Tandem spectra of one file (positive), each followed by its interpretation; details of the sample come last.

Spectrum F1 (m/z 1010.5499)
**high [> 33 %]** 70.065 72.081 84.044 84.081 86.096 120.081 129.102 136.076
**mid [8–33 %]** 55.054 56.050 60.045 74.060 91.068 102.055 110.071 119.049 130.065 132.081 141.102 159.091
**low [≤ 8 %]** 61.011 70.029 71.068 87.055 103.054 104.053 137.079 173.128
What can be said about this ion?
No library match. Formula: undetermined. By mass alone: 173.128 C8H17N2O2+, 159.091 C10H11N2+, 141.102 C7H13N2O+, 136.076 C8H10NO+, 132.081 C9H10N+, 130.065 C9H8N+, 129.102 C6H13N2O+, 120.081 C8H10N+, 110.071 C5H8N3+, 103.054 C8H7+, 102.055 C4H8NO2+, 87.055 C3H7N2O+, 86.096 C5H12N+, 84.081 C5H10N+, 84.044 C4H6NO+, 74.060 C3H8NO+, 72.081 C4H10N+, 70.065 C4H8N+, 70.029 C3H4NO+, 60.045 C2H6NO+, 56.050 C3H6N+, 55.054 C4H7+. RT 371 s.

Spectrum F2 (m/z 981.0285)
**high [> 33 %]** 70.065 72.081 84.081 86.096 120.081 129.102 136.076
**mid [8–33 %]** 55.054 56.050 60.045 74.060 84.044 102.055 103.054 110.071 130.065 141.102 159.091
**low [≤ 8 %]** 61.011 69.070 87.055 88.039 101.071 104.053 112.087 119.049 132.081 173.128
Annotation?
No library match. Formula: undetermined. By mass alone: 173.128 C8H17N2O2+, 159.091 C10H11N2+, 141.102 C7H13N2O+, 136.076 C8H10NO+, 132.081 C9H10N+, 130.065 C9H8N+, 129.102 C6H13N2O+, 120.081 C8H10N+, 112.087 C5H10N3+, 110.071 C5H8N3+, 103.054 C8H7+, 102.055 C4H8NO2+, 101.071 C4H9N2O+, 88.039 C3H6NO2+, 87.055 C3H7N2O+, 86.096 C5H12N+, 84.081 C5H10N+, 84.044 C4H6NO+, 74.060 C3H8NO+, 72.081 C4H10N+, 70.065 C4H8N+, 69.070 C5H9+, 60.045 C2H6NO+, 56.050 C3H6N+, 55.054 C4H7+. RT 371 s.

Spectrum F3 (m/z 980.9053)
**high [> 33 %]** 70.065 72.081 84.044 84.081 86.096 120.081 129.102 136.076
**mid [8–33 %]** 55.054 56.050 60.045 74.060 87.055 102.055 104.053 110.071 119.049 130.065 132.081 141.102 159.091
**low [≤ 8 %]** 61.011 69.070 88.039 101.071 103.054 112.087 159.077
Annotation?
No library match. Formula: undetermined. By mass alone: 159.091 C10H11N2+, 159.077 C6H11N2O3+, 141.102 C7H13N2O+, 136.076 C8H10NO+, 132.081 C9H10N+, 130.065 C9H8N+, 129.102 C6H13N2O+, 120.081 C8H10N+, 112.087 C5H10N3+, 110.071 C5H8N3+, 103.054 C8H7+, 102.055 C4H8NO2+, 101.071 C4H9N2O+, 88.039 C3H6NO2+, 87.055 C3H7N2O+, 86.096 C5H12N+, 84.081 C5H10N+, 84.044 C4H6NO+, 74.060 C3H8NO+, 72.081 C4H10N+, 70.065 C4H8N+, 69.070 C5H9+, 60.045 C2H6NO+, 56.050 C3H6N+, 55.054 C4H7+. RT 370 s.

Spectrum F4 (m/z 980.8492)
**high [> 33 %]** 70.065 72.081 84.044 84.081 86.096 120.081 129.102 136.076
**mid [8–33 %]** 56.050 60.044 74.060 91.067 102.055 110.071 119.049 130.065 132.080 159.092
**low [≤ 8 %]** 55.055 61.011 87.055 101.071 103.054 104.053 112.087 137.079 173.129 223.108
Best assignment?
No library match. Formula: undetermined. By mass alone: 173.129 C8H17N2O2+, 159.092 C10H11N2+, 136.076 C8H10NO+, 132.080 C9H10N+, 130.065 C9H8N+, 129.102 C6H13N2O+, 120.081 C8H10N+, 112.087 C5H10N3+, 110.071 C5H8N3+, 103.054 C8H7+, 102.055 C4H8NO2+, 101.071 C4H9N2O+, 87.055 C3H7N2O+, 86.096 C5H12N+, 84.081 C5H10N+, 84.044 C4H6NO+, 74.060 C3H8NO+, 72.081 C4H10N+, 70.065 C4H8N+, 60.044 C2H6NO+, 56.050 C3H6N+, 55.055 C4H7+. RT 371 s.

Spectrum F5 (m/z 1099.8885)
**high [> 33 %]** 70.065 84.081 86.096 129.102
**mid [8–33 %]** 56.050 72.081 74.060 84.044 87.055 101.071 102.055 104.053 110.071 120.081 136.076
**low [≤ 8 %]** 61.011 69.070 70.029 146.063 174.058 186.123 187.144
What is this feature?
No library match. Formula: undetermined. By mass alone: 136.076 C8H10NO+, 129.102 C6H13N2O+, 120.081 C8H10N+, 110.071 C5H8N3+, 102.055 C4H8NO2+, 101.071 C4H9N2O+, 87.055 C3H7N2O+, 86.096 C5H12N+, 84.081 C5H10N+, 84.044 C4H6NO+, 74.060 C3H8NO+, 72.081 C4H10N+, 70.065 C4H8N+, 70.029 C3H4NO+, 56.050 C3H6N+. RT 360 s.

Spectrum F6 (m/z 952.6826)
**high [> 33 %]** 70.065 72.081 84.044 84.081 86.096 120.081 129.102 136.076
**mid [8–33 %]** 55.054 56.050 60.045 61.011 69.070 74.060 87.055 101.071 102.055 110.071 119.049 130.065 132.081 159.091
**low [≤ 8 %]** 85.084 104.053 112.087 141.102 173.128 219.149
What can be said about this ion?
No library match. Formula: undetermined. By mass alone: 173.128 C8H17N2O2+, 159.091 C10H11N2+, 141.102 C7H13N2O+, 136.076 C8H10NO+, 132.081 C9H10N+, 130.065 C9H8N+, 129.102 C6H13N2O+, 120.081 C8H10N+, 112.087 C5H10N3+, 110.071 C5H8N3+, 102.055 C4H8NO2+, 101.071 C4H9N2O+, 87.055 C3H7N2O+, 86.096 C5H12N+, 84.081 C5H10N+, 84.044 C4H6NO+, 74.060 C3H8NO+, 72.081 C4H10N+, 70.065 C4H8N+, 69.070 C5H9+, 60.045 C2H6NO+, 56.050 C3H6N+, 55.054 C4H7+. RT 371 s.

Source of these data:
Acquired on: Q Exactive
Run details: run type: blank
Dataset: BAAT knockout mouse metabolome
Tags: Mouse, bile acid, BAAT
Repository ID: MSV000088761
